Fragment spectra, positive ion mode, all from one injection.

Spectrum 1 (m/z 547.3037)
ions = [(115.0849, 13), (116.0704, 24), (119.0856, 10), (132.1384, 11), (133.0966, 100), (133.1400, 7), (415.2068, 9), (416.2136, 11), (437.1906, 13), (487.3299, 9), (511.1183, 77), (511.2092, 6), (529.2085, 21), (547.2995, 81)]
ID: Low-mass fragments fit 133.0966 C5H13N2O2+, 132.1384 C7H18NO+, 119.0856 C9H11+, 116.0704 C5H10NO2+. Formula: undetermined. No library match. Retention 0.7 min.

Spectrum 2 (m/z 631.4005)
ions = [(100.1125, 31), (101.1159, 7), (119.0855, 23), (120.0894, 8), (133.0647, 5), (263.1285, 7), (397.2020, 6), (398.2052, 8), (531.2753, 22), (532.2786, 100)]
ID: Low-mass fragments fit 119.0855 C9H11+, 100.1125 C6H14N+. Formula: undetermined. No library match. Retention 2.8 min.

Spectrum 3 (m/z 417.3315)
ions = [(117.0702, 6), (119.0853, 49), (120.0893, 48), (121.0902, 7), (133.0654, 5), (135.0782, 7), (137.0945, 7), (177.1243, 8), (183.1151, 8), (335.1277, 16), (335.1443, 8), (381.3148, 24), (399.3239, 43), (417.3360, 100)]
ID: Candidate ion formulas, none certain: C22H45N2O5+, score 0.53. The first would be C22H44N2O5 as [M+H]+. Under C22H45N2O5+: assigned ions: 399.3239 C22H43N2O4+, 183.1151 C14H15+, 177.1243 C7H17N2O3+, 133.0654 C9H9O+, 119.0853 C9H11+, 117.0702 C9H9+. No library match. Retention 1.2 min.

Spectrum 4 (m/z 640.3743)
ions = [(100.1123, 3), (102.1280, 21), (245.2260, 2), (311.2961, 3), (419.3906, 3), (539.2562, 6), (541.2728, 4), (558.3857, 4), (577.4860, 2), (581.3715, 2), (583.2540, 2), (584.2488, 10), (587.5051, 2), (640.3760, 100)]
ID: Low-mass fragments fit 102.1280 C6H16N+, 100.1123 C6H14N+. Formula: undetermined. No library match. Retention 3.0 min.

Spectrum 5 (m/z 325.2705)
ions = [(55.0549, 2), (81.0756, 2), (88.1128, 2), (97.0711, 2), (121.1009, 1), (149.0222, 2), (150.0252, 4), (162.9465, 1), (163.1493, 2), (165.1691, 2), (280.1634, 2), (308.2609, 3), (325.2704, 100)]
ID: Ion formula C18H38NaO3+; adduct and structure open. This ion alone may not settle the call. Retention 2.9 min.

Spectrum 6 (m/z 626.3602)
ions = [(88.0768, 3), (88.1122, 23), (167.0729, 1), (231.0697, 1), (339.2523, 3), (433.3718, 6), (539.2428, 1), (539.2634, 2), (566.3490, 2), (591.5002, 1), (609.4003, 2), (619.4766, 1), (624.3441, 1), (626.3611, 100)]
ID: Low-mass fragments fit 88.1122 C5H14N+, 88.0768 C4H10NO+. Formula: undetermined. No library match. Retention 3.0 min.

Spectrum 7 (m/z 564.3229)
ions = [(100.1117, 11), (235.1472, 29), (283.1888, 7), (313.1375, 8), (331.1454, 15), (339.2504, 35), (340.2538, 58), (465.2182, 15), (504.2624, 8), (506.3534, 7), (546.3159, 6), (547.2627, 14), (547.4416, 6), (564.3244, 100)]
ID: Low-mass fragments fit 100.1117 C6H14N+. Formula: undetermined. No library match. Retention 2.0 min.

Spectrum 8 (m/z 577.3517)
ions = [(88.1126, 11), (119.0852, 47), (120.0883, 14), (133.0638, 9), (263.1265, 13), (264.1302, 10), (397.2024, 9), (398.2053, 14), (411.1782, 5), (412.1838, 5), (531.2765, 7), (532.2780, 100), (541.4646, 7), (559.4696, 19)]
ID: Low-mass fragments fit 119.0852 C9H11+, 88.1126 C5H14N+. Formula: undetermined. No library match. Retention 2.2 min.

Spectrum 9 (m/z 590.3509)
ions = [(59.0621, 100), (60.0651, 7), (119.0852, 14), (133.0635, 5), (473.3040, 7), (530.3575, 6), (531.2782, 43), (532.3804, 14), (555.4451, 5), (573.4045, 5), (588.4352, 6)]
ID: Mass differences fit C3H9N to 531.2782. Low-mass fragments fit 119.0852 C9H11+. Formula: undetermined. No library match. Retention 2.9 min.

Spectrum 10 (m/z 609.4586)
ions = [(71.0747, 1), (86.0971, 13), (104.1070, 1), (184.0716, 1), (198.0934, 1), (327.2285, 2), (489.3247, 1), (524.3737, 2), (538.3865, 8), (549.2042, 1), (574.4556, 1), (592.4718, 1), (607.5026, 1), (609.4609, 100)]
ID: Low-mass fragments fit 104.1070 C5H14NO+, 86.0971 C5H12N+. Formula: undetermined. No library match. Retention 2.5 min.

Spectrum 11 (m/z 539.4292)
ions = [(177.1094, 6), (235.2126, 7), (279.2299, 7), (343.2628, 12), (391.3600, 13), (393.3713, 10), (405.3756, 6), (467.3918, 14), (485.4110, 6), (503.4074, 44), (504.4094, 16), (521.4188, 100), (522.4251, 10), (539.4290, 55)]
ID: Mass differences fit H2O to 521.4188, 2 H2O to 503.4074, C6H10O4 to 393.3713. Formula: undetermined. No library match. Retention 1.6 min.

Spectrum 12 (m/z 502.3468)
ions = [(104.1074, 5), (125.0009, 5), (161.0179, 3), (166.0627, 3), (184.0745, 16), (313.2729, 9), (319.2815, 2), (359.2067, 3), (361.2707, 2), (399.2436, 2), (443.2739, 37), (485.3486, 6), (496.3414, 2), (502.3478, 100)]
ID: Mass differences fit C3H9N to 443.2739. Low-mass fragments fit 104.1074 C5H14NO+. Formula: undetermined. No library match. Retention 1.6 min.

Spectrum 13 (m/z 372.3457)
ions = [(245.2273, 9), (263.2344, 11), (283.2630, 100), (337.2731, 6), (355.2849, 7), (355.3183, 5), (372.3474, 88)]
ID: Best ion formula, uncertain: C22H46NO3+. This scan alone may not settle the call. Retention 2.2 min.
Annotated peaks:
- 283.2630: C18H35O2+ (loss of C4H11NO)
- 355.3183: C22H43O3+ (loss of NH3)
- 372.3474: C22H46NO3+ precursor
Ranked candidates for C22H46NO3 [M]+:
- 2-hexadecanoyloxyethyl-(2-hydroxyethyl)-dimethylazanium, CCCCCCCCCCCCCCCC(=O)OCC[N+](C)(C)CCO (0.26)
- none of these (0.74)

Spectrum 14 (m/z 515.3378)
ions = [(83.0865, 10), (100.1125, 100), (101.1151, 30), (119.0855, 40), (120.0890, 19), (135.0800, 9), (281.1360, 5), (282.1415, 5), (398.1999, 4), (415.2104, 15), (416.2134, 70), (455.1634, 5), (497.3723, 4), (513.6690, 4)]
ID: Low-mass fragments fit 119.0855 C9H11+, 100.1125 C6H14N+, 83.0865 C6H11+. Formula: undetermined. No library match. Retention 0.7 min.

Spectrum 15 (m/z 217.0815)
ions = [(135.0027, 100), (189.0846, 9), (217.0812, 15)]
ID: Candidate ion formulas, none certain: C8H13N2O5+, score 0.09. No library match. Retention 0.4 min.

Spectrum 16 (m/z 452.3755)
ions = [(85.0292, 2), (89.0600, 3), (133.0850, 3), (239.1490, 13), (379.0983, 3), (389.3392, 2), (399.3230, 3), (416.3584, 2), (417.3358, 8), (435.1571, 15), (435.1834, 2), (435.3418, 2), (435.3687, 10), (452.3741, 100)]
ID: Mass differences fit H2O + NH3 to 417.3358. Low-mass fragments fit 89.0600 C4H9O2+, 85.0292 C4H5O2+. Often a marker: 89.0600 (polyethylene glycol unit); isomers are possible. Formula: undetermined. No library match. Retention 2.0 min.

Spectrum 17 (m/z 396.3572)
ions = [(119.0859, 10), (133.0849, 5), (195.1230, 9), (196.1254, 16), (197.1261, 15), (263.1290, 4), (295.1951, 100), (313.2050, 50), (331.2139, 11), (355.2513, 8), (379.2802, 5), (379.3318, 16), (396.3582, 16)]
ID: Mass differences fit NH3 to 379.3318. Low-mass fragments fit 119.0859 C9H11+. Formula: undetermined. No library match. Retention 2.2 min.

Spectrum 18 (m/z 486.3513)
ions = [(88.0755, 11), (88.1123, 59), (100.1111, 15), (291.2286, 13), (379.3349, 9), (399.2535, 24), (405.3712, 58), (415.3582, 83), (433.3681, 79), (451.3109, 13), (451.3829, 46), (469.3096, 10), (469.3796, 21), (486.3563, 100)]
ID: Mass differences fit H2O + NH3 to 451.3109. Low-mass fragments fit 100.1111 C6H14N+, 88.1123 C5H14N+, 88.0755 C4H10NO+. Formula: undetermined. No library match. Retention 1.3 min.

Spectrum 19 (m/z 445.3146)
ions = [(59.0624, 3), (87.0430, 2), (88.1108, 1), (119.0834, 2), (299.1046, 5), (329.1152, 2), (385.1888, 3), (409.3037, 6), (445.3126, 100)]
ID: Ion formula C22H46NaO7+; adduct and structure open. This ion alone may not settle the call. Retention 1.1 min.

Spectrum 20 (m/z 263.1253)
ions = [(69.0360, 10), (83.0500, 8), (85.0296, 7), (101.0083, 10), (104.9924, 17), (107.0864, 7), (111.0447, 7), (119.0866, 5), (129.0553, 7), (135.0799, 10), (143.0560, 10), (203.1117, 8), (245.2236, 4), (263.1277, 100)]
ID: Low-mass fragments fit 119.0866 C9H11+, 111.0447 C6H7O2+, 107.0864 C8H11+, 85.0296 C4H5O2+, 83.0500 C5H7O+. Formula: undetermined. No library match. Retention 2.8 min.

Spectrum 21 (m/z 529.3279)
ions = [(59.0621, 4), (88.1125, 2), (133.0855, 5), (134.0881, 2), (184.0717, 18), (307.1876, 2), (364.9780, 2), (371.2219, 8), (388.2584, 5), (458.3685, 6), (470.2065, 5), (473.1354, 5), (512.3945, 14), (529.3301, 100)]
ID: Low-mass fragments fit 88.1125 C5H14N+. Formula: undetermined. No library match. Retention 1.2 min.

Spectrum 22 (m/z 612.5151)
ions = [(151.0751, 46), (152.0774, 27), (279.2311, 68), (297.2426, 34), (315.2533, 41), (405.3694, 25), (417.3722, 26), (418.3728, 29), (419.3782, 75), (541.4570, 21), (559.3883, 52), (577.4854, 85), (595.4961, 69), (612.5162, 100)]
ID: Best ion formula, uncertain: C36H70NO6+. Retention 3.0 min.
Annotated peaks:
- 151.0751: C9H11O2+
- 279.2311: C18H31O2+
- 297.2426: C18H33O3+
- 315.2533: C18H35O4+
- 405.3694: C27H49O2+
- 541.4570: C36H61O3+ (loss of H9NO3)
- 577.4854: C36H65O5+ (loss of H2O + NH3)
- 595.4961: C36H67O6+ (loss of NH3)
- 612.5162: C36H70NO6+ precursor

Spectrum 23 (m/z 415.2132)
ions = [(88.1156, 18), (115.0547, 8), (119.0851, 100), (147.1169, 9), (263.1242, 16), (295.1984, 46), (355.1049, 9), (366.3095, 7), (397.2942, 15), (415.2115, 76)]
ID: Low-mass fragments fit 147.1169 C11H15+, 119.0851 C9H11+, 115.0547 C9H7+. Formula: undetermined. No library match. Retention 3.0 min.

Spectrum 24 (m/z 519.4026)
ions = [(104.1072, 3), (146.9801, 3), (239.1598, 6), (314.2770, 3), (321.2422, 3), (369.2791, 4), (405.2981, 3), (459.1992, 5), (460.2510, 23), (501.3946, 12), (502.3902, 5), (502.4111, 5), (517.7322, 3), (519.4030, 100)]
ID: Low-mass fragments fit 104.1072 C5H14NO+. Formula: undetermined. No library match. Retention 2.2 min.

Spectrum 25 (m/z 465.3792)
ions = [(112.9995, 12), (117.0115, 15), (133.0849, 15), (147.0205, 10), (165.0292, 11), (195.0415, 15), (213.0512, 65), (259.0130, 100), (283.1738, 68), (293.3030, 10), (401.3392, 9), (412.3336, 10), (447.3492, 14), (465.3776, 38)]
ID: Ion formula C25H53O7+; adduct and structure open. This ion alone may not settle the call. Retention 2.1 min.

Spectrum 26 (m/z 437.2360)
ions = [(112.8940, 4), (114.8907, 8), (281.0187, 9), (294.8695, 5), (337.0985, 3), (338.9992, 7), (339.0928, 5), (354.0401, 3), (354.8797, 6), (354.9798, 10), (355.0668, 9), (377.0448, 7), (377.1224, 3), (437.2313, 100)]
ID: Best ion formula, uncertain: C18H38NaO10+. This ion alone may not settle the call. Retention 0.4 min.

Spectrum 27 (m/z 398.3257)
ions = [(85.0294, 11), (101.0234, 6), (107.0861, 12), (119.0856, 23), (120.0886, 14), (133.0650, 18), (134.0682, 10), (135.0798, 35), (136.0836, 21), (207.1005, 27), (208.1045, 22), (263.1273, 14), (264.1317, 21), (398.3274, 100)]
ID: Best ion formula, uncertain: C23H44NO4+. Retention 1.2 min.
Annotated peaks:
- 85.0294: C4H5O2+
- 101.0234: C4H5O3+
- 107.0861: C8H11+
- 119.0856: C9H11+
- 133.0650: C9H9O+
- 135.0798: C9H11O+
- 207.1005: C12H15O3+ (loss of C11H29NO)
- 398.3274: C23H44NO4+ precursor

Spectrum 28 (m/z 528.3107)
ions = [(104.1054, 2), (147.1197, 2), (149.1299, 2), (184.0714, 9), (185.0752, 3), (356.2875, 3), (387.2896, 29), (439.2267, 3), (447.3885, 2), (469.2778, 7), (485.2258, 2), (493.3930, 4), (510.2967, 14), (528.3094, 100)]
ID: Best ion formula, uncertain: C27H47NO7P+. Class: Glycerophospholipids. Retention 1.4 min.
Annotated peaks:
- 387.2896: C25H39O3+ (loss of C2H8NO4P)
- 510.2967: C27H45NO6P+ (loss of H2O)
- 528.3094: C27H47NO7P+ precursor

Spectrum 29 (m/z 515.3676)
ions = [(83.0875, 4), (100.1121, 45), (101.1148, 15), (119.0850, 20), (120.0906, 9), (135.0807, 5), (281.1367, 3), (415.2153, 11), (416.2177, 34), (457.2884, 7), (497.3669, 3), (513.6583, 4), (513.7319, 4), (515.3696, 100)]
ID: Low-mass fragments fit 119.0850 C9H11+, 100.1121 C6H14N+. Formula: undetermined. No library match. Retention 1.2 min.

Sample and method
Preparation in this study: Serum lipid extraction.
Method: LC-QTOF positive mode
Run type: pooled QC
Project: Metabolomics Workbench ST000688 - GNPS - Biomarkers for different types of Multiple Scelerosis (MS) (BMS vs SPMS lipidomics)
